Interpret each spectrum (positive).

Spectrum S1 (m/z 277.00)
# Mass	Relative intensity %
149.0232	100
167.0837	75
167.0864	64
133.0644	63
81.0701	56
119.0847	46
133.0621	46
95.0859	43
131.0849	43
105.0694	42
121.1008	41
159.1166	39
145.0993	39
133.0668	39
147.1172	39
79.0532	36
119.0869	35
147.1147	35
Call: Unassigned. Elutes at 13.8 min.

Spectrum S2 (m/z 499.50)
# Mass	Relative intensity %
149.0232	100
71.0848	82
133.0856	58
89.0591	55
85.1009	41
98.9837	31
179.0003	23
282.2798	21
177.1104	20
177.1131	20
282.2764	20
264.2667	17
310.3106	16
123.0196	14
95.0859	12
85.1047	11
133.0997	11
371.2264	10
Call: Low-mass fragments fit 149.0232 C8H5O3+, 95.0859 C7H11+, 85.1009 C6H13+. Elutes at 13.8 min.

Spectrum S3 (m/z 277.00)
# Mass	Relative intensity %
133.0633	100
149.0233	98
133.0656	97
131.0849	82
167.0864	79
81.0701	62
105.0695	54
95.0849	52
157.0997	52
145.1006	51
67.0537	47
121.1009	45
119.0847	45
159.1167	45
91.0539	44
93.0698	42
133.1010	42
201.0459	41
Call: Low-mass fragments fit 93.0698 C7H9+, 91.0539 C7H7+. Elutes at 13.8 min.

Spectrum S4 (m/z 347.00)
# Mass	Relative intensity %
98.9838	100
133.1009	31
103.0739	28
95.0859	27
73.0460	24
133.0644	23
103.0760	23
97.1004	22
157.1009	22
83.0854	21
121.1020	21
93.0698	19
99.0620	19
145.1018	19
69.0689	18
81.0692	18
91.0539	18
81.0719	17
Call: Low-mass fragments fit 95.0859 C7H11+, 93.0698 C7H9+, 83.0854 C6H11+. Elutes at 13.7 min.

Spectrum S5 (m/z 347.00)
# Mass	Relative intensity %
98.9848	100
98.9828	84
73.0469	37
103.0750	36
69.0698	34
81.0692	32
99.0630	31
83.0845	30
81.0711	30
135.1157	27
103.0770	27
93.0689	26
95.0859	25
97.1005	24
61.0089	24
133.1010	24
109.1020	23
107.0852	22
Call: Low-mass fragments fit 103.0750 C5H11O2+, 95.0859 C7H11+, 69.0698 C5H9+. Elutes at 13.8 min.

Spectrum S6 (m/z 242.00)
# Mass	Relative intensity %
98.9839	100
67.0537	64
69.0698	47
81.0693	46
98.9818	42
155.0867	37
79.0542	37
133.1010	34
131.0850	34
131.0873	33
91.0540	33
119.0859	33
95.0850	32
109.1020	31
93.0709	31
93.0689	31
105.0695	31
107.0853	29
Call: No confident match or formula. Elutes at 13.8 min.

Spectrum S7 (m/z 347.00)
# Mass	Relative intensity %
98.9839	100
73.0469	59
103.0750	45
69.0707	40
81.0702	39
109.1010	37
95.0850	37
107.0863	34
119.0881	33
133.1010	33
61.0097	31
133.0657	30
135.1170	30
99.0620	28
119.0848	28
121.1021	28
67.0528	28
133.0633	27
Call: Low-mass fragments fit 109.1010 C8H13+, 103.0750 C5H11O2+, 81.0702 C6H9+. Elutes at 13.8 min.

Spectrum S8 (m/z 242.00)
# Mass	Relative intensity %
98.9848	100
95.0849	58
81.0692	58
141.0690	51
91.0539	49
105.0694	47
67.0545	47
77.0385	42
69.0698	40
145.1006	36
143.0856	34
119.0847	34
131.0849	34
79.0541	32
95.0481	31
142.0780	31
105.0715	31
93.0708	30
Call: Unassigned. Elutes at 13.7 min.

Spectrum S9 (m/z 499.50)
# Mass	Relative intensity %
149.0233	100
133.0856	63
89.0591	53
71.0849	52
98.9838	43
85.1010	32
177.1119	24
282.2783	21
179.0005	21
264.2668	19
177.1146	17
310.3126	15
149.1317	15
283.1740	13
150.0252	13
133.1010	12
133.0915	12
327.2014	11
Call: Low-mass fragments fit 85.1010 C6H13+. Elutes at 13.8 min.

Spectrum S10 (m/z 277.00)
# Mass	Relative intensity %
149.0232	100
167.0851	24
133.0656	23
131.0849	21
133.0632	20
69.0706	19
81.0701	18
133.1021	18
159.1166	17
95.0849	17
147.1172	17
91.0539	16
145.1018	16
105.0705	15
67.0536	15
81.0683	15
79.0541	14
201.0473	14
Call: Low-mass fragments fit 91.0539 C7H7+, 79.0541 C6H7+. Elutes at 13.7 min.

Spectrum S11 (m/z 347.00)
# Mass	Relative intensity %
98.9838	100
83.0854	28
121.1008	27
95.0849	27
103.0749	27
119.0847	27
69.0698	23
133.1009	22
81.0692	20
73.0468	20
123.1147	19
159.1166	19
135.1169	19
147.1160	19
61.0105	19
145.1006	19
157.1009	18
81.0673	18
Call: Low-mass fragments fit 121.1008 C9H13+, 83.0854 C6H11+, 69.0698 C5H9+. Elutes at 13.8 min.

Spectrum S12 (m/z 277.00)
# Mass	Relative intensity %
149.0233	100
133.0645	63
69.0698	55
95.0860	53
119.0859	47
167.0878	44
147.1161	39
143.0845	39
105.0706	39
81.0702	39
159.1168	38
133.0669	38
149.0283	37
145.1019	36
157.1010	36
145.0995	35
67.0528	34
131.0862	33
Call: Low-mass fragments fit 69.0698 C5H9+. Elutes at 13.8 min.

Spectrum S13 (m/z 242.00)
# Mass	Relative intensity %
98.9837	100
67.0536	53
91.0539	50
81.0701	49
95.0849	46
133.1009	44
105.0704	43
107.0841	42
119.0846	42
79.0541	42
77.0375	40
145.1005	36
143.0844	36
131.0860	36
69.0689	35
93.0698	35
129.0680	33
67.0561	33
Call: Unassigned. Elutes at 13.8 min.

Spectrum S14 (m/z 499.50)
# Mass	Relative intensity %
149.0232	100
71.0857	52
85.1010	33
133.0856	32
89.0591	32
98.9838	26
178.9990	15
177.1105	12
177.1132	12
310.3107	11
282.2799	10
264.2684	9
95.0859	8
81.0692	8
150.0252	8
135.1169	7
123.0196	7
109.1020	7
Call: Low-mass fragments fit 95.0859 C7H11+, 85.1010 C6H13+, 71.0857 C5H11+. Elutes at 13.7 min.

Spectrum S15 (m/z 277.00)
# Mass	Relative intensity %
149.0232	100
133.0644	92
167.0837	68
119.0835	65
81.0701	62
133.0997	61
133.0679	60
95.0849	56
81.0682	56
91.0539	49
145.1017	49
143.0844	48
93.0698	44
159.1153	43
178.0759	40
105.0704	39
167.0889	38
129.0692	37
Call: Low-mass fragments fit 149.0232 C8H5O3+, 93.0698 C7H9+, 91.0539 C7H7+. Elutes at 13.8 min.

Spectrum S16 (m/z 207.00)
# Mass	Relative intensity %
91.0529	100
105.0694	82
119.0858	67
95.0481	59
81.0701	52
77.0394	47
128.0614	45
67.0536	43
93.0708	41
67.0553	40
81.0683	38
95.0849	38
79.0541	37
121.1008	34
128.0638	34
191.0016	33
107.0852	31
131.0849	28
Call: No confident match or formula. Elutes at 13.8 min.

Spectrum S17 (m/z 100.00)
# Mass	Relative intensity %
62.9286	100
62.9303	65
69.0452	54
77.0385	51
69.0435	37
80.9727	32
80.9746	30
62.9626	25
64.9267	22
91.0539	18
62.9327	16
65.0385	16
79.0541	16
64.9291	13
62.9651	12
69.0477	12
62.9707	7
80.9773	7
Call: No annotation. Elutes at 13.8 min.

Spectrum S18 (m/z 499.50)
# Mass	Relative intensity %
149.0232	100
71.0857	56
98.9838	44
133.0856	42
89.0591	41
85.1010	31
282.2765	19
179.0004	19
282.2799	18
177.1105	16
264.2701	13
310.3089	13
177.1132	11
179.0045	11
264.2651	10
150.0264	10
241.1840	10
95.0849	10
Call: Low-mass fragments fit 85.1010 C6H13+, 71.0857 C5H11+. Elutes at 13.8 min.

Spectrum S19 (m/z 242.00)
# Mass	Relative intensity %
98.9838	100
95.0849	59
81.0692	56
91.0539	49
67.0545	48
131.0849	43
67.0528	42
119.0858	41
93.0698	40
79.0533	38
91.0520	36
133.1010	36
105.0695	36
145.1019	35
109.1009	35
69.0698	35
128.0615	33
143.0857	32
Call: Unknown. Elutes at 13.8 min.

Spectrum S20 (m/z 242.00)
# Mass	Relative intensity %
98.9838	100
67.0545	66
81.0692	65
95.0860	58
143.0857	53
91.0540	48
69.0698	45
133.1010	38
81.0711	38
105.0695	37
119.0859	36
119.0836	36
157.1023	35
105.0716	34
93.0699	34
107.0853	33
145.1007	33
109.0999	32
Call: Not annotated. Elutes at 13.8 min.

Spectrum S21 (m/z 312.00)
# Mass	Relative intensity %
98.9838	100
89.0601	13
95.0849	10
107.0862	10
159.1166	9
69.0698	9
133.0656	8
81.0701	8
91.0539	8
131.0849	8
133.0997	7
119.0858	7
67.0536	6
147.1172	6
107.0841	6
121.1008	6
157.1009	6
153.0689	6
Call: Low-mass fragments fit 89.0601 C4H9O2+, 81.0701 C6H9+, 69.0698 C5H9+. Elutes at 13.7 min.

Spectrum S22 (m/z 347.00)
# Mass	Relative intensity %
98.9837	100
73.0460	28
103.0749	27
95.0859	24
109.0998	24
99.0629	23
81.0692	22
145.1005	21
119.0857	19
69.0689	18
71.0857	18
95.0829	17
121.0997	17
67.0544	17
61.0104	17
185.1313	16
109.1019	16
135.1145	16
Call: Low-mass fragments fit 119.0857 C9H11+, 95.0859 C7H11+, 71.0857 C5H11+. Elutes at 13.8 min.

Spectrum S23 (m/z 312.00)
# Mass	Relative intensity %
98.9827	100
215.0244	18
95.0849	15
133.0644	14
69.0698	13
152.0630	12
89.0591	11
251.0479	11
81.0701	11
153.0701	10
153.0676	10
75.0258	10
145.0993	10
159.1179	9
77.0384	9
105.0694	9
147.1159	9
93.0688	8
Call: Low-mass fragments fit 81.0701 C6H9+, 77.0384 C6H5+, 69.0698 C5H9+. Elutes at 13.8 min.

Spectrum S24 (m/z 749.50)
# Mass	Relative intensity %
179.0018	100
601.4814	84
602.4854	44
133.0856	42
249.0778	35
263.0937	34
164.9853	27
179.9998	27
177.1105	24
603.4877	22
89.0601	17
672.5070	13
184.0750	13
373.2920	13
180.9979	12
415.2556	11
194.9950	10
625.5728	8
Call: Low-mass fragments fit 89.0601 C4H9O2+. Elutes at 13.8 min.

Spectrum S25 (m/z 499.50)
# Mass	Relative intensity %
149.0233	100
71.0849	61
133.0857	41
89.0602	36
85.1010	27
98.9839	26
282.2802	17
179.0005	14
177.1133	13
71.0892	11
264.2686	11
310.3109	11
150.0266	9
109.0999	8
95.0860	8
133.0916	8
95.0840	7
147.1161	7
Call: Low-mass fragments fit 95.0860 C7H11+, 89.0602 C4H9O2+, 85.1010 C6H13+. Elutes at 13.8 min.

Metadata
Organism listed for the study: Water
Method: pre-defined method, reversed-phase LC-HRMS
Material: drinking water passive sampler extract
Tags: Network
